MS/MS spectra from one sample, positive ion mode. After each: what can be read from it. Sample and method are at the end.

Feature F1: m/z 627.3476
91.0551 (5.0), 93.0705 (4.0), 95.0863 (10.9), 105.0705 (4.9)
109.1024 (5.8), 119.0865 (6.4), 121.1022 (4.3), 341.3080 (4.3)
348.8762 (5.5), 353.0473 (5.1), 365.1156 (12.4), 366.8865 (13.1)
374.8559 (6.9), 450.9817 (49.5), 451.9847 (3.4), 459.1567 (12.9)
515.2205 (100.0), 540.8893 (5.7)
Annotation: Small ions: 119.0865 C9H11+, 109.1024 C8H13+, 95.0863 C7H11+. Retention 64.0 min.

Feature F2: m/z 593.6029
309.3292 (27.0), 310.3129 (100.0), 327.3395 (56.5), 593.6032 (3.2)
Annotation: [M+H]+ of C38H76N2O2; probably CCCCCCCCCCCCCCCCCC(=O)NCCNC(=O)CCCCCCCCCCCCCCCCC or a near isomer. (p = 0.75). Retention 64.0 min.
Fragment ions: 309.3292: C20H41N2+; 310.3129: C20H40NO+; 327.3395: C20H43N2O+; 593.6032: C38H77N2O2+ precursor
Structure candidates for C38H76N2O2 [M+H]+, most likely first: CCCCCCCCCCCCCCCCCC(=O)NCCNC(=O)CCCCCCCCCCCCCCCCC, p=75%; not listed, p=25%

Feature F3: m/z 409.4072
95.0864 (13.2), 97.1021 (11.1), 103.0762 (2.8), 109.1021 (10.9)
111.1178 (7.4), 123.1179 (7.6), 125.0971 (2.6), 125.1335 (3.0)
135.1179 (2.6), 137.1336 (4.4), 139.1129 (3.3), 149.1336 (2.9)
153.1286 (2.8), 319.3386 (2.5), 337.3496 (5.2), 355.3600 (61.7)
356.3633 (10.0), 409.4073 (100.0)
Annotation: Ranked ion formulas (unconfirmed): C27H53O2+ (score 0.83, explains 94%). The first would be C27H52O2 as [M+H]+. Under C27H53O2+: assigned ions: 355.3600 C23H47O2+, 337.3496 C23H45O+, 153.1286 C10H17O+, 149.1336 C11H17+, 139.1129 C9H15O+, 137.1336 C10H17+, 135.1179 C10H15+, 125.1335 C9H17+, 125.0971 C8H13O+, 123.1179 C9H15+, 111.1178 C8H15+, 109.1021 C8H13+, 103.0762 C5H11O2+, 97.1021 C7H13+, 95.0864 C7H11+. Retention 64.1 min.

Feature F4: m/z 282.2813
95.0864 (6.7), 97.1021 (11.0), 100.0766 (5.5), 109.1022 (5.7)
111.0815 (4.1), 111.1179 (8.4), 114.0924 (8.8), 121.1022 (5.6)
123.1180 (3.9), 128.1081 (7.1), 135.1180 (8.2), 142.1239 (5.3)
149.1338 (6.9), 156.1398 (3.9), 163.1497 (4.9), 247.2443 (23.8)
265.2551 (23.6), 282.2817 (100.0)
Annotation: A weak lead: FA 18:1 amide, C18H35NO, [M+H]+. (p = 0.50). Retention 64.1 min.
Fragment ions: 95.0864: C7H11+; 97.1021: C7H13+; 100.0766: C5H10NO+; 109.1022: C8H13+; 111.0815: C7H11O+; 111.1179: C8H15+; 114.0924: C6H12NO+; 121.1022: C9H13+; 123.1180: C9H15+; 128.1081: C7H14NO+; 135.1180: C10H15+; 142.1239: C8H16NO+; 149.1338: C11H17+; 156.1398: C9H18NO+; 247.2443: C18H31+; 265.2551: C18H33O+; 282.2817: C18H36NO+ precursor

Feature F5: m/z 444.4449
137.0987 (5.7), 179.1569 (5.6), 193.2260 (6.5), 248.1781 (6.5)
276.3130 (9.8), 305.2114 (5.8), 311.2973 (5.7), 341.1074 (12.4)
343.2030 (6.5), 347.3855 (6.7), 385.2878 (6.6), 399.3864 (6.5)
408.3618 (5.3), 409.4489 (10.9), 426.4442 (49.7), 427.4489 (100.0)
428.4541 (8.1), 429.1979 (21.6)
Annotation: Ion formula probably C27H58NO3+. Some main peaks are unassigned, so the spectrum may be mixed. Retention 64.2 min.

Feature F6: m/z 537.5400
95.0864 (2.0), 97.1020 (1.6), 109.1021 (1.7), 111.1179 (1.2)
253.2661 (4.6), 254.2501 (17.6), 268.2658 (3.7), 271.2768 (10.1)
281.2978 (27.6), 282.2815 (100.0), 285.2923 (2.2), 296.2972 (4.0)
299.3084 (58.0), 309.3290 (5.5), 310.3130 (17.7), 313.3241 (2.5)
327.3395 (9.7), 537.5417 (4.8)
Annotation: C34H69N2O2+; most likely C34H68N2O2 as [M+H]+. No structure assigned. (p = 0.99). Retention 64.2 min.
Fragment ions: 253.2661: C16H33N2+; 254.2501: C16H32NO+; 271.2768: C16H35N2O+; 281.2978: C18H37N2+; 282.2815: C18H36NO+; 299.3084: C18H39N2O+; 309.3290: C20H41N2+; 310.3130: C20H40NO+; 327.3395: C20H43N2O+; 537.5417: C34H69N2O2+ precursor
Structure candidates for C34H68N2O2 [M+H]+, most likely first: N-[2-(hexadecanoylamino)ethyl]hexadecanamide, CCCCCCCCCCCCCCCC(=O)NCCNC(=O)CCCCCCCCCCCCCCC, p=30%; CCCCCCCCCCCCCCCCCC(=O)NCCNC(=O)CCCCCCCCCCCCC (in silico), p=4%; not listed, p=66%

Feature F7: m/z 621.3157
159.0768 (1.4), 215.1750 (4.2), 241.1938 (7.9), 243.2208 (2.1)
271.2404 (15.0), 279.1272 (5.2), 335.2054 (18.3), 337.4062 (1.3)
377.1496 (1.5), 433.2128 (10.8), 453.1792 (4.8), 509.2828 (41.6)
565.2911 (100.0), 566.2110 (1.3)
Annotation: C33H51O7P2+; most likely C33H50O7P2 as [M+H]+. No structure assigned. This scan alone may not settle the call. (p = 0.89). Retention 64.3 min.
Fragment ions: 565.2911: C30H47O6P2+
Structure candidates for C33H50O7P2 [M+H]+, most likely first: CC(C)(C)c1ccc(OP2OCC3(CO2)COP(=O)(Oc2ccc(C(C)(C)C)cc2C(C)(C)C)OC3)c(C(C)(C)C)c1, p=29%; CC(C)(C)c1ccc(OP2(=O)OCC3(CO2)COP(=O)(c2ccc(C(C)(C)C)cc2C(C)(C)C)OC3)c(C(C)(C)C)c1 (in silico), p=3%; not listed, p=68%

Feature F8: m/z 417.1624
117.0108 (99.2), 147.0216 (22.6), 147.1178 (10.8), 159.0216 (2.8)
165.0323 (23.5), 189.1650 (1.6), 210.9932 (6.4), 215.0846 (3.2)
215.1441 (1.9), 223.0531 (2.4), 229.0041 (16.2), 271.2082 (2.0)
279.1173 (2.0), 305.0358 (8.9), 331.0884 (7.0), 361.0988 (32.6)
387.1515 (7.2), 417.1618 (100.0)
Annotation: Tentatively CC(C)(C)c1ccc(OP2OCC3(COP(O)OC3)CO2)c(C(C)(C)C)c1 or a related isomer (C19H30O6P2, [M+H]+). (p = 0.52). Retention 64.3 min.
Fragment ions: 147.0216: C5H8O3P+; 147.1178: C11H15+; 210.9932: C5H9O5P2+; 229.0041: C5H11O6P2+; 305.0358: C11H15O6P2+; 331.0884: C14H21O5P2+; 361.0988: C15H23O6P2+; 387.1515: C18H29O5P2+; 417.1618: C19H31O6P2+ precursor
Structure candidates for C19H30O6P2 [M+H]+, most likely first: CC(C)(C)c1ccc(OP2OCC3(COP(O)OC3)CO2)c(C(C)(C)C)c1, p=35%; CC(C)(C)c1cccc(C(C)(C)C)c1OP1OCC2(COP(O)OC2)CO1 (in silico), p=3%; not listed, p=62%

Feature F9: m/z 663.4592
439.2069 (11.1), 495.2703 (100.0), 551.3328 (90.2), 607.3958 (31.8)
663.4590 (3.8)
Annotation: [M+H]+ of C42H63O4P, probably Tris(2,4-di-tert-butylphenyl)phosphate, CC(C)(C)c1ccc(OP(=O)(Oc2ccc(C(C)(C)C)cc2C(C)(C)C)Oc2ccc(C(C)(C)C)cc2C(C)(C)C)c(C(C)(C)C)c1. Likely class: Organic phosphoric acids and derivatives. (p = 0.80). Retention 64.3 min.
Fragment ions: 439.2069: C26H32O4P+; 495.2703: C30H40O4P+; 551.3328: C34H48O4P+; 607.3958: C38H56O4P+; 663.4590: C42H64O4P+ precursor
Structure candidates for C42H63O4P [M+H]+, most likely first: Tris(2,4-di-tert-butylphenyl)phosphate, CC(C)(C)c1ccc(OP(=O)(Oc2ccc(C(C)(C)C)cc2C(C)(C)C)Oc2ccc(C(C)(C)C)cc2C(C)(C)C)c(C(C)(C)C)c1, p=80%; tris(3,5-ditert-butylphenyl) phosphate, CC(C)(C)c1cc(OP(=O)(Oc2cc(C(C)(C)C)cc(C(C)(C)C)c2)Oc2cc(C(C)(C)C)cc(C(C)(C)C)c2)cc(C(C)(C)C)c1, p=4%; not listed, p=16%

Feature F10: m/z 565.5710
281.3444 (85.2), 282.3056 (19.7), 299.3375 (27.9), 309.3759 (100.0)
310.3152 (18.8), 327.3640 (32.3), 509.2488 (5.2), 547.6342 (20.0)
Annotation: Composition C36H73N2O2+; not identified further. This scan alone may not settle the call. Some main peaks are unassigned, so the spectrum may be mixed. Retention 64.6 min.

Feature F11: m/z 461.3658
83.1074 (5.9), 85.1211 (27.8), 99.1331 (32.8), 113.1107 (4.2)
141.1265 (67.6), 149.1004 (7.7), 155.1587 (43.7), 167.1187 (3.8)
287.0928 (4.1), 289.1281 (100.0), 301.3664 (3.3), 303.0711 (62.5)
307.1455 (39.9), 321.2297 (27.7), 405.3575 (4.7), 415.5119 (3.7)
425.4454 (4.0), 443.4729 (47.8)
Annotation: Composition C29H49O4+; not identified further. This scan alone may not settle the call. Some main peaks are unassigned, so the spectrum may be mixed. Retention 64.6 min.

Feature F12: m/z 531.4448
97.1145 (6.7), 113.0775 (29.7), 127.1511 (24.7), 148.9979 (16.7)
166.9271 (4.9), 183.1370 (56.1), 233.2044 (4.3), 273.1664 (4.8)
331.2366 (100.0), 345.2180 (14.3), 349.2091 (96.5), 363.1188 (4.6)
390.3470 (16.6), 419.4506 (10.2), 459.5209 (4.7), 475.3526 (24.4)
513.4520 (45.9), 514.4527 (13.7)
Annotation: Ion formula probably C34H59O4+. This scan alone may not settle the call. Some main peaks are unassigned, so the spectrum may be mixed. Retention 64.8 min.

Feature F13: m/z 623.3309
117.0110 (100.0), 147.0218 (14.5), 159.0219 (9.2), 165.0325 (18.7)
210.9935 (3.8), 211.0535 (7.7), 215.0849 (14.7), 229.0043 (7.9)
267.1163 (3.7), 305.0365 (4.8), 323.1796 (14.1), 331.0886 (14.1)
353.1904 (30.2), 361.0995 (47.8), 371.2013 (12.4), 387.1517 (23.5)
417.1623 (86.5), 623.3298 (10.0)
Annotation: Ion formula probably C33H53O7P2+. Another ion of the same compound would help confirm this. (p = 0.88). Retention 64.8 min.
Fragment ions: 147.0218: C5H8O3P+; 159.0219: C6H8O3P+; 165.0325: C5H10O4P+; 211.0535: C10H12O3P+; 215.0849: C10H16O3P+; 229.0043: C5H11O6P2+; 305.0365: C11H15O6P2+; 323.1796: C18H28O3P+; 331.0886: C14H21O5P2+; 353.1904: C19H30O4P+; 361.0995: C15H23O6P2+; 387.1517: C18H29O5P2+; 417.1623: C19H31O6P2+; 623.3298: C33H53O7P2+ precursor

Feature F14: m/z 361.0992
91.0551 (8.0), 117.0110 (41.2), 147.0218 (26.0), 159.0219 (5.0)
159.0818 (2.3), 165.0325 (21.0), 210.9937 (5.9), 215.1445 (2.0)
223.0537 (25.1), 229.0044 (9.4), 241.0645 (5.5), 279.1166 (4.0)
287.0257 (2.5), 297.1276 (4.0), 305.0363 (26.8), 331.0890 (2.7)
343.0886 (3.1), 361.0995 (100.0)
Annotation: Reads as calcium adduct ion (CaC17H21O6+). (p = 0.58). Retention 64.8 min.

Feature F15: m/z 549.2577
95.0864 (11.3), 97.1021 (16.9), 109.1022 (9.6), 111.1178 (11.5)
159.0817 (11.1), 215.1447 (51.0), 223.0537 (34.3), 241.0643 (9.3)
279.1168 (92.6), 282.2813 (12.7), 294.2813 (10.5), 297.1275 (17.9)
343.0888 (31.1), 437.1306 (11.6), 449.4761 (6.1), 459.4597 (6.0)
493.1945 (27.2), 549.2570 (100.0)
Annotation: C29H43O6P2+; most likely C29H42O6P2 as [M+H]+. No structure assigned. (p = 0.81). Retention 64.9 min.
Fragment ions: 95.0864: C7H11+; 97.1021: C7H13+; 109.1022: C8H13+; 111.1178: C8H15+; 159.0817: C11H11O+; 215.1447: C15H19O+; 223.0537: C11H12O3P+; 279.1168: C15H20O3P+; 343.0888: C15H21O5P2+; 437.1306: C21H27O6P2+; 493.1945: C25H35O6P2+; 549.2570: C29H43O6P2+ precursor
Structure candidates for C29H42O6P2 [M+H]+, most likely first: CC(C)(C)c1ccc(OP2OCC3(CO2)COP(Oc2ccc(C(C)(C)C)cc2C(C)(C)C)OC3)cc1, p=29%; CC(C)(C)c1ccc(OP2OCC3(COP(Oc4ccccc4C(C)(C)C)OC3)CO2)c(C(C)(C)C)c1, p=15%; not listed, p=56%

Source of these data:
Sample origin: Mus musculus
Mass spectrometer: LTQ Orbitrap Velos
Preparation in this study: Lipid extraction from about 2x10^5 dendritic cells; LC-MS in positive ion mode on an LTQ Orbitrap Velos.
Run details: treatment: West Nile virus wild type (WNV-NY); time: 24 h; method: lipidomics, positive mode, LTQ Orbitrap Velos; material: dendritic cells
Data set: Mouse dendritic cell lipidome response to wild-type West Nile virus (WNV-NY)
